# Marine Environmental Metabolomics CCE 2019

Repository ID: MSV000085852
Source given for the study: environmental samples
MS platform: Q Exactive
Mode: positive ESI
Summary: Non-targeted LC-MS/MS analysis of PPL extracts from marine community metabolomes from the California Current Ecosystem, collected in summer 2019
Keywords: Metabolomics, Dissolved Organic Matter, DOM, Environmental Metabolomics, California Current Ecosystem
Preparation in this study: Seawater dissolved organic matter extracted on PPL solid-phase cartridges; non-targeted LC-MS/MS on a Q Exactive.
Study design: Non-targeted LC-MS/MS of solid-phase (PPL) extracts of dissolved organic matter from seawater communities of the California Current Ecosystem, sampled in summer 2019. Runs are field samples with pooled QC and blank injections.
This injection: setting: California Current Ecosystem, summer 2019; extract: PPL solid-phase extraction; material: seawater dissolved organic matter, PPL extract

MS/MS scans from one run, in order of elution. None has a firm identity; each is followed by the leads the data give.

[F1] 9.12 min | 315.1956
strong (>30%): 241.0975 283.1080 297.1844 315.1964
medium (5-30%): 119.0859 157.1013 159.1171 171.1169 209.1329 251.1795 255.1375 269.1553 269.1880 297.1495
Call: Composition C20H27O3+; not identified further.

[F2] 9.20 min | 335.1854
strong (>30%): 171.1171 [C13H15+] 235.0901 257.1543 [C17H21O2+] 262.0898 275.1227 286.0900 317.1331 317.1750 [C19H25O4+] 335.1859 [C19H27O5+ (precursor)]
medium (5-30%): 159.1169 [C12H15+] 175.1120 [C12H15O+] 275.1638 279.0802 303.1599 [C18H23O4+]
Call: Best ion formula, uncertain: C19H27O5+.

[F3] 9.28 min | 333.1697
strong (>30%): 98.9847 333.1696 [C19H25O5+ (precursor)]
medium (5-30%): 171.1170 [C13H15+] 176.9890 213.1276 [C15H17O+] 241.1223 [C16H17O2+] 255.1382 [C17H19O2+] 259.1326 269.1542 [C18H21O2+] 273.1490 [C17H21O3+] 273.1830 287.1649 [C18H23O3+] 315.1595 [C19H23O4+] 315.1961
Call: Composition C19H25O5+; not identified further. A better scan would help confirm this.

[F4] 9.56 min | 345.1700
strong (>30%): 81.0705 [C6H9+] 85.1018 [C6H13+] 93.0704 [C7H9+] 95.0861 [C7H11+] 121.1015 [C9H13+] 139.1118 [C9H15O+] 277.2163 295.2267 309.2424
medium (5-30%): 107.0860 [C8H11+] 113.0965 [C7H13O+] 147.1169 [C11H15+] 183.1383 [C11H19O2+] 217.1433
Call: Best ion formula, uncertain: C20H25O5+.

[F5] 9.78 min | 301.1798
strong (>30%): 241.1226 [C16H17O2+] 283.1696 [C19H23O2+] 283.2827 301.1802 [C19H25O3+ (precursor)]
medium (5-30%): 95.0861 [C7H11+] 157.1014 171.1169 [C13H15+] 199.1120 [C14H15O+] 213.1272 [C15H17O+] 227.1072 [C15H15O2+] 227.1435 [C16H19O+] 241.1588 [C17H21O+] 255.1750 [C18H23O+] 283.1333
Call: Composition C19H25O3+; not identified further.

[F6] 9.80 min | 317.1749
strong (>30%): 107.0858 [C8H11+] 133.1014 [C10H13+] 183.1165 [C14H15+] 197.1325 [C15H17+] 211.1482 [C16H19+] 225.1278 [C16H17O+] 243.1379 [C16H19O2+] 257.1533 271.1697 [C18H23O2+] 285.1495 [C18H21O3+] 299.1644 [C19H23O3+] 299.2007 317.1750 [C19H25O4+ (precursor)]
medium (5-30%): 119.0857 [C9H11+]
Call: Composition C19H25O4+; not identified further.

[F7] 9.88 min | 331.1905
strong (>30%): 271.1694 [C18H23O2+] 313.1797 331.1900 [C20H27O4+ (precursor)]
medium (5-30%): 145.1012 157.1011 159.1169 [C12H15+] 171.1170 [C13H15+] 183.1176 [C14H15+] 197.1321 229.1219 253.1589 [C18H21O+] 271.1352 285.1850 [C19H25O2+] 299.1644 [C19H23O3+]
Call: Composition C20H27O4+; not identified further.

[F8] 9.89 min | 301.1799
strong (>30%): 104.0711 241.1221 283.1696 [C19H23O2+] 301.1801 [C19H25O3+ (precursor)]
medium (5-30%): 95.0861 [C7H11+] 119.0857 [C9H11+] 157.1011 159.1166 [C12H15+] 171.1167 [C13H15+] 185.1323 [C14H17+] 199.1120 [C14H15O+] 227.1436 [C16H19O+] 241.1587 [C17H21O+] 255.1756 [C18H23O+]
Call: Composition C19H25O3+; not identified further.
